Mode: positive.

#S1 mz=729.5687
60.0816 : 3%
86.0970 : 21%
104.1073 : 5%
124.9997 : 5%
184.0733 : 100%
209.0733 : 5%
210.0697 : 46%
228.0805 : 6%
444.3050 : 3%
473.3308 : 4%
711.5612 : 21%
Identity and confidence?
Precursor loses H2O to 711.5612. By mass alone: 104.1073 C5H14NO+, 86.0970 C5H12N+. RT = 1049 s

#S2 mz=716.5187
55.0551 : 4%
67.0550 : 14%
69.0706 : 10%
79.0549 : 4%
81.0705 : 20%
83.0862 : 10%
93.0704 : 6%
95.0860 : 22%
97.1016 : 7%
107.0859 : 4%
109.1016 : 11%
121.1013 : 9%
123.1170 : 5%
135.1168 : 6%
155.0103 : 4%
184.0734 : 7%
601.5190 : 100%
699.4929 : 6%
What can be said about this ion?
Ion formula C39H75NO8P+; adduct and structure open. RT = 1045 s

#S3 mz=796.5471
60.0816 : 3%
86.0970 : 17% C5H12N+
125.0001 : 7%
184.0733 : 100%
796.5501 : 18% precursor
Which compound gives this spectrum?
Ion C44H79NO9P+, likely [M+H]+ of C44H78NO9P; structure open. Class: Glycerophospholipids. (p = 0.80). RT = 1048 s

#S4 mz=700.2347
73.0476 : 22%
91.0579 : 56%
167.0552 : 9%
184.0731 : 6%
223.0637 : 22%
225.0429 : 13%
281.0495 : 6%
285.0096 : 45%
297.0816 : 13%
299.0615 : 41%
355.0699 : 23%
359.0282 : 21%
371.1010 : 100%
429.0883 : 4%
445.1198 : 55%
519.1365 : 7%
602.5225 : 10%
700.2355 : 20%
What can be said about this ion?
Likely siloxane background ion. (p = 0.95). RT = 1045 s

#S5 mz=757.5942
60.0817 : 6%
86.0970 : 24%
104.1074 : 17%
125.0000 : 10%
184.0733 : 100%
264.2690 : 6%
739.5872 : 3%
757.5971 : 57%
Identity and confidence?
By mass alone: 104.1074 C5H14NO+, 86.0970 C5H12N+, 60.0817 C3H10N+. Often a marker: 104.1074 (choline); isomers are possible. RT = 1034 s

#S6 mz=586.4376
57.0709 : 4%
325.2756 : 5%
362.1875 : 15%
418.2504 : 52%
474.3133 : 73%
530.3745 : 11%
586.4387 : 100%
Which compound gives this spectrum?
Ion C36H61NO3P+, likely [M+H]+ of C36H60NO3P; structure open. RT = 1049 s

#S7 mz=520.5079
55.0551 : 5% C4H7+
57.0707 : 4% C4H9+
67.0550 : 7% C5H7+
69.0706 : 8% C5H9+
79.0549 : 5% C6H7+
81.0705 : 6% C6H9+
83.0861 : 7% C6H11+
93.0704 : 6% C7H9+
95.0860 : 7% C7H11+
97.1016 : 6% C7H13+
107.0859 : 3% C8H11+
109.1015 : 3% C8H13+
121.1013 : 6% C9H13+
264.2684 : 13%
280.2634 : 16%
300.0623 : 3%
502.4980 : 10%
520.5089 : 100% precursor
Which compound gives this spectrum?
Ion formula C34H66NO2+; adduct and structure open. (p = 1.00). RT = 1049 s

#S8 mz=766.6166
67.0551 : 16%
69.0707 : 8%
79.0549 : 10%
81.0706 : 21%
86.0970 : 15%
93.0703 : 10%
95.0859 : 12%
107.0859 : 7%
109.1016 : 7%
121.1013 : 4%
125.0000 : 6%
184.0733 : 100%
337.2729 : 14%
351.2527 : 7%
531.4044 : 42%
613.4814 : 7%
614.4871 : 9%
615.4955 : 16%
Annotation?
By mass alone: 109.1016 C8H13+, 107.0859 C8H11+, 95.0859 C7H11+, 93.0703 C7H9+, 86.0970 C5H12N+, 81.0706 C6H9+, 79.0549 C6H7+, 69.0707 C5H9+, 67.0551 C5H7+. RT = 1032 s

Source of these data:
Mass spectrometer: Q Exactive
Sample metadata: method: reverse phase LC, Q Exactive, positive mode; material: lipid standard mix; run type: standard
Project: MetaboLights MTBLS378 - GNPS FDR-controlled metabolite annotation for high-resolution imaging mass spectrometry imaging MS (LC-MS assay)
Repository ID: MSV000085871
